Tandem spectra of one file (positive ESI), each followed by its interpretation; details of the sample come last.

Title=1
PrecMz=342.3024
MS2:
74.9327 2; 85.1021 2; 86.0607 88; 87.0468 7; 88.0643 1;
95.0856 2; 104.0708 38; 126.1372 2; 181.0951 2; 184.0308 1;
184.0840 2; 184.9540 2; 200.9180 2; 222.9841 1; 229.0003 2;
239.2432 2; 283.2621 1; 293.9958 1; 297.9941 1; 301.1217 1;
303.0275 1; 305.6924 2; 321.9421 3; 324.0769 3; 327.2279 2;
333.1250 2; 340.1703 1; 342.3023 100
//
Tentatively GABA-C16:0, CCCCCCCCCCCCCCCC(=O)NCCCC(=O)O or a related isomer (C20H39NO3, [M+H]+). This scan alone may not settle the call. RT = 345 s.
Assigned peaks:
  86.0607: C4H8NO+
  104.0708: C4H10NO2+
  342.3023: C20H40NO3+ (precursor)
Candidates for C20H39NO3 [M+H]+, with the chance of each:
  GABA-C16:0, CCCCCCCCCCCCCCCC(=O)NCCCC(=O)O, p=0.39
  none of these, p=0.61

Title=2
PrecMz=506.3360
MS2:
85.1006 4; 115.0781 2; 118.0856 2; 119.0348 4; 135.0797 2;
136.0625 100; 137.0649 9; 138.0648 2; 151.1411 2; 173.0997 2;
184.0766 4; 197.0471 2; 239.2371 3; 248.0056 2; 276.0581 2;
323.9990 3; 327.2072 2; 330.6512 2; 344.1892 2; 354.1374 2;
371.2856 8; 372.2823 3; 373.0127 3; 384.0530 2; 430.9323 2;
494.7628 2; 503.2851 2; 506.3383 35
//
Tentative composition C26H44N5O5+. RT = 345 s.
Assigned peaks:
  184.0766: C12H10NO+
  506.3383: C26H44N5O5+ (precursor)
Candidates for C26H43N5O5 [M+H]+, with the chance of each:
  CCCCCCCCCCCCCCCC(=O)OCC1OC(n2cnc3c(N)ncnc32)C(O)C1O, p=0.39
  CCCCCCCCCCCCCCCC(=O)C(O)C1OC(n2cnc3c(N)ncnc32)C(O)C1O, p=0.04
  none of these, p=0.57

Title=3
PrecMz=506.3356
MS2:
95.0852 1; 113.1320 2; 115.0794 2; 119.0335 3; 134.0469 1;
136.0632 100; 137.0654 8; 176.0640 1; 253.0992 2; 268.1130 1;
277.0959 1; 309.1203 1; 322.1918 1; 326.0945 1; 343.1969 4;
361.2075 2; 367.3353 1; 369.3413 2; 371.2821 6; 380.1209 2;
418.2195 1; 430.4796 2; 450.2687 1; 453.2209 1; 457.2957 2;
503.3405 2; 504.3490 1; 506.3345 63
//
Tentative composition C26H44N5O5+. RT = 347 s.
Assigned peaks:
  136.0632: C5H6N5+
  506.3345: C26H44N5O5+ (precursor)
Candidates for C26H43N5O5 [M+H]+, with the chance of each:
  CCCCCCCCCCCCCCCC(=O)OCC1OC(n2cnc3c(N)ncnc32)C(O)C1O, p=0.39
  CCCCCCCCCCCCCCCC(=O)OC1C(CO)OC(n2cnc3c(N)ncnc32)C1O, p=0.03
  none of these, p=0.58

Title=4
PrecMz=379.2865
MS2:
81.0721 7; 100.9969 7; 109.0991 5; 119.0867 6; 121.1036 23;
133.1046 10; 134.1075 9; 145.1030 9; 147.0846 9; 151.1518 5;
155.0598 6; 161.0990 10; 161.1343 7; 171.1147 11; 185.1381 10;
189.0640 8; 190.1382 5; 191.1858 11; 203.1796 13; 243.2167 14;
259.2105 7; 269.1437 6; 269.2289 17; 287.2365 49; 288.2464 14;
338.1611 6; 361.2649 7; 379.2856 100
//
Tentative composition C23H39O4+. RT = 348 s.
Assigned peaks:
  81.0721: C6H9+
  119.0867: C9H11+
  121.1036: C9H13+
  145.1030: C11H13+
  161.1343: C12H17+
  203.1796: C15H23+
  269.2289: C20H29+
  287.2365: C20H31O+
  379.2856: C23H39O4+ (precursor)

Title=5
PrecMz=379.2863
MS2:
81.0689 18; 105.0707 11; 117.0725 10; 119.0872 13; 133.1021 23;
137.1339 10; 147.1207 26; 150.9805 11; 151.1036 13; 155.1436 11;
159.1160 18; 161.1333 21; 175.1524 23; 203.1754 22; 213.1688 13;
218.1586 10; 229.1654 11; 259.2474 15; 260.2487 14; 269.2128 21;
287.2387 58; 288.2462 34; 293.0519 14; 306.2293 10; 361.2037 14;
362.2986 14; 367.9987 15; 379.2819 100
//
Tentative composition C23H39O4+. RT = 349 s

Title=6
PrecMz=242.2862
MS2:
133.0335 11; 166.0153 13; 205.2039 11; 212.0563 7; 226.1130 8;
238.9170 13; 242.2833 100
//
Ion formula C16H36N+; adduct and structure open. This scan alone may not settle the call. RT = 351 s

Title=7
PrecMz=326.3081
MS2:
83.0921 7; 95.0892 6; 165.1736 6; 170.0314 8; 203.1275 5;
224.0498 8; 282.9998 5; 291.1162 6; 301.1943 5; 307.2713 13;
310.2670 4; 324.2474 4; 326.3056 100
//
Tentative composition C20H40NO2+. This scan alone may not settle the call. RT = 351 s

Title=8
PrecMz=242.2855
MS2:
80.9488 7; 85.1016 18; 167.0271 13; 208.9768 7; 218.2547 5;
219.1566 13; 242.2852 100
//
Ion formula C16H36N+; adduct and structure open. RT = 352 s

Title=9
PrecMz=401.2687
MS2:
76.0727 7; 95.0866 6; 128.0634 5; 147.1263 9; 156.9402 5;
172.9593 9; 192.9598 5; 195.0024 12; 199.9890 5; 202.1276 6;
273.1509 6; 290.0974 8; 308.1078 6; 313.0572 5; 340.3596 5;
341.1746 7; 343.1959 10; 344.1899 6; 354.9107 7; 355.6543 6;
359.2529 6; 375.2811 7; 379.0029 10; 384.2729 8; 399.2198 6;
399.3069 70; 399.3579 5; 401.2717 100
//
Ion formula C23H38NaO4+; adduct and structure open. This ion alone may not settle the call. RT = 352 s

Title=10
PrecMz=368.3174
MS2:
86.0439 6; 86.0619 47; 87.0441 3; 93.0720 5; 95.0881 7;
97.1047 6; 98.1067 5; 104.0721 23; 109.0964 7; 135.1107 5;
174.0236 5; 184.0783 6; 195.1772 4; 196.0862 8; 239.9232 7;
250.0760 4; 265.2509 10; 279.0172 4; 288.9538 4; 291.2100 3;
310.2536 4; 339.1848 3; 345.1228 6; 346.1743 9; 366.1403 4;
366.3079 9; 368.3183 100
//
Likely formula C22H41NO3 ([M+H]+, ion C22H42NO3+). RT = 362 s

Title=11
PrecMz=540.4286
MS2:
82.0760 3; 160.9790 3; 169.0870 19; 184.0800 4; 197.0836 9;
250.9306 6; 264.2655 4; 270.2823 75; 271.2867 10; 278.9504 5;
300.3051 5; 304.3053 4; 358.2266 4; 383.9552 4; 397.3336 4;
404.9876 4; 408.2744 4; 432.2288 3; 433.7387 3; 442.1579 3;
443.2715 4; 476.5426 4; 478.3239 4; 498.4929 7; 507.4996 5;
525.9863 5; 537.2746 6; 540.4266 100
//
Ranked ion formulas (unconfirmed): C31H58NO6+ (score 0.31, explains 43%). RT = 362 s

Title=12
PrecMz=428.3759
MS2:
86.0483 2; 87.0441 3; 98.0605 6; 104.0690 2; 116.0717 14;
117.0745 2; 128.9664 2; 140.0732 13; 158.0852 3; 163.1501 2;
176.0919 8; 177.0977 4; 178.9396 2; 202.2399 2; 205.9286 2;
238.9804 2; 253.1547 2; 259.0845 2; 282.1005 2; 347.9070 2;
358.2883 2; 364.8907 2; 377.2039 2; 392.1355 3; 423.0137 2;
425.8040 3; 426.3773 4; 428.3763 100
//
Tentative composition C25H50NO4+. RT = 365 s

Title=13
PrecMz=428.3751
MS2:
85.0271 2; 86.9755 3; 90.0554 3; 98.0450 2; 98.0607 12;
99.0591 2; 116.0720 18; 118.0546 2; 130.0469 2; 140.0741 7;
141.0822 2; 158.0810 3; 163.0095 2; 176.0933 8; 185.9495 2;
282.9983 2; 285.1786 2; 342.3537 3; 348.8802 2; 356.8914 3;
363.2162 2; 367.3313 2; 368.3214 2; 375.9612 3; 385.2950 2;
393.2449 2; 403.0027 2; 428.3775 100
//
Tentative composition C25H50NO4+. RT = 366 s.
Assigned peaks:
  85.0271: C4H5O2+
  90.0554: C3H8NO2+
  98.0607: C5H8NO+
  116.0720: C5H10NO2+
  158.0810: C7H12NO3+
  176.0933: C7H14NO4+
  368.3214: C22H42NO3+
  428.3775: C25H50NO4+ (precursor)

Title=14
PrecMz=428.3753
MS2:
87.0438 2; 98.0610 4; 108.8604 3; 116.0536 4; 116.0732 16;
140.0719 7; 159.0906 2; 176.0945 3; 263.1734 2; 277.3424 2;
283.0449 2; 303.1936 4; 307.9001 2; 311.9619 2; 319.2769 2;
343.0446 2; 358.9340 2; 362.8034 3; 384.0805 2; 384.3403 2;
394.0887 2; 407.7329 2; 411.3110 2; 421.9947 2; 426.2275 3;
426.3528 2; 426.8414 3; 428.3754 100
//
Tentative composition C25H50NO4+. This scan alone may not settle the call. RT = 367 s

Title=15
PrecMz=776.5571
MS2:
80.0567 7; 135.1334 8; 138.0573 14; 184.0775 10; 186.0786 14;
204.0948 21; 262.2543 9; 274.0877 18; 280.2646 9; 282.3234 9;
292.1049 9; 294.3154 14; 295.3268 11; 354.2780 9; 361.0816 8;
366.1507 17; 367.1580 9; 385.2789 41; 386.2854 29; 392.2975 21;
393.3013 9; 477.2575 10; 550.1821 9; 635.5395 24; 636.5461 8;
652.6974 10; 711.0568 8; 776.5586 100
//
Tentative composition C45H79NO7P+. RT = 372 s.
Assigned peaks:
  138.0573: C7H8NO2+
  184.0775: C12H10NO+
  186.0786: C8H12NO4+
  262.2543: C18H32N+
  280.2646: C18H34NO+
  294.3154: C20H40N+
  776.5586: C45H79NO7P+ (precursor)

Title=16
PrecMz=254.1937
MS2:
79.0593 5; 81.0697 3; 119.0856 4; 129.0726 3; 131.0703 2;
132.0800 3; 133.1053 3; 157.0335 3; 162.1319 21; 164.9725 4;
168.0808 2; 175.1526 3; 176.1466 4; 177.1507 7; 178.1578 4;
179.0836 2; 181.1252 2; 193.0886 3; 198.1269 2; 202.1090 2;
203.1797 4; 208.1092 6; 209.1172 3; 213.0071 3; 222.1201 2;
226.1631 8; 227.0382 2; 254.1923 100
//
Tentative composition C18H24N+. This scan alone may not settle the call. RT = 375 s

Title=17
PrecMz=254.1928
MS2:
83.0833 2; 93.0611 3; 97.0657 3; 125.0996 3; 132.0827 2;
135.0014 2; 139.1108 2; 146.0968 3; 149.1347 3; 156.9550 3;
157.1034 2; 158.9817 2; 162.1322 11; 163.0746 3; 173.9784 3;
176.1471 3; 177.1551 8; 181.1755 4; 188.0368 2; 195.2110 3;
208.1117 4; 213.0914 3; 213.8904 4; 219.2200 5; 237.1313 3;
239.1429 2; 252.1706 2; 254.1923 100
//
Tentative composition C18H24N+. This scan alone may not settle the call. RT = 377 s

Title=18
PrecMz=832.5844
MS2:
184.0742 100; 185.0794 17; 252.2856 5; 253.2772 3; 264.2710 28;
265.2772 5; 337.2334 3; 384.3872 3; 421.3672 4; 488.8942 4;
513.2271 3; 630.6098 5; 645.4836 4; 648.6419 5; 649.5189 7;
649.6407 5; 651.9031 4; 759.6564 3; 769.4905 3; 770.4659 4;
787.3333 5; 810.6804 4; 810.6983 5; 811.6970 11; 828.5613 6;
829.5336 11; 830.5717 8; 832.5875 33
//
Probably PC 40:7, C48H82NO8P, as [M+H]+. RT = 377 s.
Assigned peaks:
  184.0742: C5H15NO4P+
  264.2710: C18H34N+
  648.6419: C46H82N+
  832.5875: C48H83NO8P+ (precursor)

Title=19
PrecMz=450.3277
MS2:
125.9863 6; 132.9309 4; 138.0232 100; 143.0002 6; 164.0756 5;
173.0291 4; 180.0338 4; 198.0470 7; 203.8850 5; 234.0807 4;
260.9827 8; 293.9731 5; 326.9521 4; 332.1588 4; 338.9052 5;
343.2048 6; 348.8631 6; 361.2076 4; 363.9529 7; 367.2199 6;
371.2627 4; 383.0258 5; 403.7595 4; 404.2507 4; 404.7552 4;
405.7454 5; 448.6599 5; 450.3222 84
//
Ranked ion formulas (unconfirmed): C23H48NO5S+ (score 0.11, explains 44%). RT = 381 s

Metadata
Organism: Mus musculus
Acquired on: maXis
Preparation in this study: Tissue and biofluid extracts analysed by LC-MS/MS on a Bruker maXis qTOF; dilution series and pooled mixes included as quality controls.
Material: brain
Treatment: poly I:C, Streptococcus
Dataset: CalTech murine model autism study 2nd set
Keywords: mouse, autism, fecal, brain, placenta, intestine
